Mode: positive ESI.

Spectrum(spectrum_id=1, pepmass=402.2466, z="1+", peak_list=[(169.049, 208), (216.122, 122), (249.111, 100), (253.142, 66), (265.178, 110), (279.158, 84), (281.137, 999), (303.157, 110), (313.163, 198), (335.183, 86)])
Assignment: Ion C20H36NO7+, likely [M+NH4]+ of C20H32O7; structure open. Much of the strong signal is not assigned to this ion. tR 9.1 min.

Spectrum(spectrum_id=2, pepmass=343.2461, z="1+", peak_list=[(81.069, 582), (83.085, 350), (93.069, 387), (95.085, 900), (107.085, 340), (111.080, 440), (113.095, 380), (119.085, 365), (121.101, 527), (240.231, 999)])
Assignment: Ion C19H35O5+, likely [M+H]+ of C19H34O5; structure open. tR 9.1 min.
Peak formulas, by exact mass: 81.069: C6H9+; 83.085: C6H11+; 93.069: C7H9+; 95.085: C7H11+; 107.085: C8H11+; 111.080: C7H11O+; 113.095: C7H13O+; 119.085: C9H11+; 121.101: C9H13+

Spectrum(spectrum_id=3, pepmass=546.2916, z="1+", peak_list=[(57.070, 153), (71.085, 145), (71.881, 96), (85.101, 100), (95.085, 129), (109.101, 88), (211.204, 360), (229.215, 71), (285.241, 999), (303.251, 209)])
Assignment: Tentatively the lipid SQMG 14:0 (C23H44O11S, [M+NH4]+). tR 9.1 min.
Peak formulas, by exact mass: 57.070: C4H9+; 71.085: C5H11+; 85.101: C6H13+; 95.085: C7H11+; 109.101: C8H13+; 211.204: C14H27O+; 229.215: C14H29O2+; 285.241: C17H33O3+; 303.251: C17H35O4+

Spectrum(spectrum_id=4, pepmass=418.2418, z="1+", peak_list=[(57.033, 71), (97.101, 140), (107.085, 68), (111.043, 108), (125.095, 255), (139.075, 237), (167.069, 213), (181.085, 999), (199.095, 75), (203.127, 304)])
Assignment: Ion C20H36NO8+, likely [M+NH4]+ of C20H32O8; structure open. tR 9.1 min.
Peak formulas, by exact mass: 57.033: C3H5O+; 97.101: C7H13+; 107.085: C8H11+; 111.043: C6H7O2+; 125.095: C8H13O+; 139.075: C8H11O2+; 167.069: C9H11O3+; 181.085: C10H13O3+; 199.095: C10H15O4+; 203.127: C10H19O4+

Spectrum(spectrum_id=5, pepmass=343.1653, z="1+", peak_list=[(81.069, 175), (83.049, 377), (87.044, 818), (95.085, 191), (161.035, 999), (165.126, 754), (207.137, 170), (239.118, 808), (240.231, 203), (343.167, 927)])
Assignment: Candidate ion formulas, none certain: C17H28O5P+ (89% of fragment height); C18H28ClO4+ (92% of fragment height). Assuming C17H28O5P+: fragments: 207.137 C13H19O2+, 165.126 C11H17O+, 161.035 C6H10O3P+, 95.085 C7H11+, 87.044 C4H7O2+, 83.049 C5H7O+, 81.069 C6H9+. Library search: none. tR 9.2 min.

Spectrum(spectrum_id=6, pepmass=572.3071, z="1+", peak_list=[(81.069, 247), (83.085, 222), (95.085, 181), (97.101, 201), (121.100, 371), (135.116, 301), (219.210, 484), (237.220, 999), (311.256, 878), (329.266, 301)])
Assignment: Likely the lipid SQMG 16:1 (C25H46O11S, [M+NH4]+). tR 9.2 min.
Peak formulas, by exact mass: 81.069: C6H9+; 83.085: C6H11+; 95.085: C7H11+; 97.101: C7H13+; 121.100: C9H13+; 135.116: C10H15+; 219.210: C16H27+; 237.220: C16H29O+; 311.256: C19H35O3+; 329.266: C19H37O4+

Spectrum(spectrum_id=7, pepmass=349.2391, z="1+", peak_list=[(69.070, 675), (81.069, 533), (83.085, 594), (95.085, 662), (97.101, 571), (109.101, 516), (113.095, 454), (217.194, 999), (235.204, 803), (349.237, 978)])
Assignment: Ion formula probably C18H37O4S+. Another ion of the same compound would help confirm this. tR 9.2 min.
Peak formulas, by exact mass: 69.070: C5H9+; 81.069: C6H9+; 83.085: C6H11+; 95.085: C7H11+; 97.101: C7H13+; 109.101: C8H13+; 113.095: C7H13O+; 217.194: C16H25+; 235.204: C16H27O+; 349.237: precursor

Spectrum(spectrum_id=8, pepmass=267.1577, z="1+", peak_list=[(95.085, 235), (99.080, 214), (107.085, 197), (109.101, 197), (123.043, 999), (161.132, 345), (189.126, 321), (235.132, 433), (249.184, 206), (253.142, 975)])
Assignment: Ion C15H23O4+, likely [M+H]+ of C15H22O4; structure open. tR 9.3 min.
Peak formulas, by exact mass: 95.085: C7H11+; 99.080: C6H11O+; 107.085: C8H11+; 109.101: C8H13+; 123.043: C7H7O2+; 161.132: C12H17+; 189.126: C13H17O+ (C2H6O3 lost); 235.132: C14H19O3+ (CH4O lost); 253.142: C14H21O4+ (CH2 lost)

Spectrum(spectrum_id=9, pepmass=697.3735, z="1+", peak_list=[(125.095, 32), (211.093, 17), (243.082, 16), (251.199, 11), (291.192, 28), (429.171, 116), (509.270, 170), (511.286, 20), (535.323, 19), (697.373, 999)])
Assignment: Ion C34H58NaO13+, likely [M+Na]+ of C34H58O13; structure open. tR 9.3 min.
Peak formulas, by exact mass: 125.095: C8H13O+; 211.093: C9H16NaO4+; 243.082: C9H16NaO6+; 251.199: C16H27O2+; 291.192: C16H28NaO3+; 429.171: C18H30NaO10+; 509.270: C25H42NaO9+; 511.286: C25H44NaO9+; 535.323: C30H47O8+; 697.373: precursor

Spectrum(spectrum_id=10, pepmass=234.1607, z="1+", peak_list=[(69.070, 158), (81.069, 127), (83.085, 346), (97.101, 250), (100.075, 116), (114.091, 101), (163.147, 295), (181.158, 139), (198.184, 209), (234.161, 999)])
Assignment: Tentatively 12-chlorododecanamide, NC(=O)CCCCCCCCCCCCl or a related isomer (C12H24ClNO, [M+H]+). tR 9.3 min.
Chance of each structure for C12H24ClNO [M+H]+: 66% 12-chlorododecanamide, NC(=O)CCCCCCCCCCCCl; 34% none of these
Peak formulas, by exact mass: 69.070: C5H9+; 81.069: C6H9+; 83.085: C6H11+; 97.101: C7H13+; 100.075: C5H10NO+; 114.091: C6H12NO+; 198.184: C12H24NO+ (HCl lost); 234.161: precursor

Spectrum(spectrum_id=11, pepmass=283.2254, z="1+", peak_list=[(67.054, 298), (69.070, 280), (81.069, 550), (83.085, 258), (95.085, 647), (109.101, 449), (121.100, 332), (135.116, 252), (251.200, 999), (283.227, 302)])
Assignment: Composition C17H31O3+; not identified further. tR 9.3 min.
Peak formulas, by exact mass: 67.054: C5H7+; 69.070: C5H9+; 81.069: C6H9+; 83.085: C6H11+; 95.085: C7H11+; 109.101: C8H13+; 121.100: C9H13+; 135.116: C10H15+; 283.227: precursor

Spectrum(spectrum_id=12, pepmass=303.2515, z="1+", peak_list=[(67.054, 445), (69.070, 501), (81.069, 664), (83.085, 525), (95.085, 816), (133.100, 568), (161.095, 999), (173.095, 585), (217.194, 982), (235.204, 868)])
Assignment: Ion C17H35O4+, likely [M+H]+ of C17H34O4; structure open. Class: Fatty Acyls. tR 9.3 min.
Chance of each structure for C17H34O4 [M+H]+: 28% methyl 10,16-dihydroxyhexadecanoate, COC(=O)CCCCCCCCC(O)CCCCCCO; 14% methyl 9,16-dihydroxyhexadecanoate, COC(=O)CCCCCCCC(O)CCCCCCCO; 4% methyl 7,16-dihydroxyhexadecanoate, COC(=O)CCCCCC(O)CCCCCCCCCO; 3% methyl 8,16-dihydroxyhexadecanoate, COC(=O)CCCCCCC(O)CCCCCCCCO; 51% none of these
Peak formulas, by exact mass: 67.054: C5H7+; 69.070: C5H9+; 81.069: C6H9+; 83.085: C6H11+; 95.085: C7H11+; 133.100: C10H13+; 217.194: C16H25+ (CH10O4 lost); 235.204: C16H27O+ (CH8O3 lost)

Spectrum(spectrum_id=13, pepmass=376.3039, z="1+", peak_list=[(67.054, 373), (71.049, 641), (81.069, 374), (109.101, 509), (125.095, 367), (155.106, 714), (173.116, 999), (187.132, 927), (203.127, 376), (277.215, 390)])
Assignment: Ion C20H42NO5+, likely [M+NH4]+ of C20H38O5; structure open. Class: Fatty Acyls. tR 9.3 min.
Peak formulas, by exact mass: 67.054: C5H7+; 71.049: C4H7O+; 81.069: C6H9+; 109.101: C8H13+; 125.095: C8H13O+; 155.106: C9H15O2+; 173.116: C9H17O3+; 187.132: C10H19O3+; 203.127: C10H19O4+; 277.215: C18H29O2+ (C2H13NO3 lost)

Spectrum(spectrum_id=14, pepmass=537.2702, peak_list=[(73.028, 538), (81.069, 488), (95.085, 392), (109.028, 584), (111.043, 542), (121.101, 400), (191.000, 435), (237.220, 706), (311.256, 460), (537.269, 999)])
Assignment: Ion formula probably C25H45O10S+. Another ion of the same compound would help confirm this. tR 9.3 min.
Peak formulas, by exact mass: 73.028: C3H5O2+; 81.069: C6H9+; 95.085: C7H11+; 109.028: C6H5O2+; 111.043: C6H7O2+; 121.101: C9H13+; 191.000: C6H7O5S+; 237.220: C16H29O+; 311.256: C19H35O3+; 537.269: precursor

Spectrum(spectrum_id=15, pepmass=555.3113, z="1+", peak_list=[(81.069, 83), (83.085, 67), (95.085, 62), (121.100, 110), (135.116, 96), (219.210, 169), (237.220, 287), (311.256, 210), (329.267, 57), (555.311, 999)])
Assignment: Low-mass fragments fit 135.116 C10H15+, 121.100 C9H13+, 95.085 C7H11+, 83.085 C6H11+, 81.069 C6H9+. Candidate ion formulas, none certain: C27H48NaO10+ (100% of fragment height). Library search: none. tR 9.3 min.

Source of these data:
Source given for the study: environmental samples
Extract: PPL solid-phase extraction
Material: algae extract
Method: laboratory 30
Dataset: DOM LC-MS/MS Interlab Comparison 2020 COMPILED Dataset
